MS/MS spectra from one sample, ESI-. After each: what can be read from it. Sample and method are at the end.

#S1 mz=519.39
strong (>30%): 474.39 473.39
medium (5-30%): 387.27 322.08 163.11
The ion is C28H55O8-. A better scan would help confirm this. Confidence 0.91. Observed at 10.0 min.

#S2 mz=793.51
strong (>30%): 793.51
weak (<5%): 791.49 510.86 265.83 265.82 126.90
Tentative composition C41H77O12S-. A better scan would help confirm this. Observed at 10.0 min.

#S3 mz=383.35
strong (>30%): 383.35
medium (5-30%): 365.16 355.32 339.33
Ion C24H47O3-, likely [M-H]- of C24H48O3; structure open. A better scan would help confirm this. Confidence 0.71. Observed at 10.0 min.
Candidates for C24H48O3 [M-H]-, with the chance of each: hydroxytetracosanoate, CCCCCCCCCCCCCCCCCCCCCCC(O)C(=O)O, p=0.16; 18-hydroxytetracosanoic acid, CCCCCCC(O)CCCCCCCCCCCCCCCCC(=O)O, p=0.04; 9-hydroxytetracosanoic acid, CCCCCCCCCCCCCCCC(O)CCCCCCCC(=O)O, p=0.03; not listed, p=0.77

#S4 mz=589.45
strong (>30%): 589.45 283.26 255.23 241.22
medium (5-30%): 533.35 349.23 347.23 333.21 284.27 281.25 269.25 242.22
Tentative composition C36H61O6-. This ion alone may not settle the call. Confidence 0.51. Observed at 10.0 min.

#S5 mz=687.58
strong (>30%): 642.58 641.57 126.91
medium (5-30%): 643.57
Tentative composition C40H79O8-. A better scan would help confirm this. Confidence 0.82. Observed at 10.0 min.

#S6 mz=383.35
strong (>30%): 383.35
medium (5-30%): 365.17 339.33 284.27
The ion is C24H47O3-. A better scan would help confirm this. Observed at 9.9 min.

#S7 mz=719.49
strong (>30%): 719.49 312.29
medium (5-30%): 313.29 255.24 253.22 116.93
The ion is C38H72O10P-. A better scan would help confirm this. Observed at 10.1 min.

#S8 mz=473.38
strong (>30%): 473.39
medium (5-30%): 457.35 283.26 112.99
The ion is C27H53O6-. This ion alone may not settle the call. Observed at 10.0 min.

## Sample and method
Source: Asparagopsis taxiformis
Mass spectrometer: Bruker timsTOF
Sampling year: 2021
Material: gametophyte thalli
Time: Fall
This injection: fractiontype: H'; sample source: sample
Title: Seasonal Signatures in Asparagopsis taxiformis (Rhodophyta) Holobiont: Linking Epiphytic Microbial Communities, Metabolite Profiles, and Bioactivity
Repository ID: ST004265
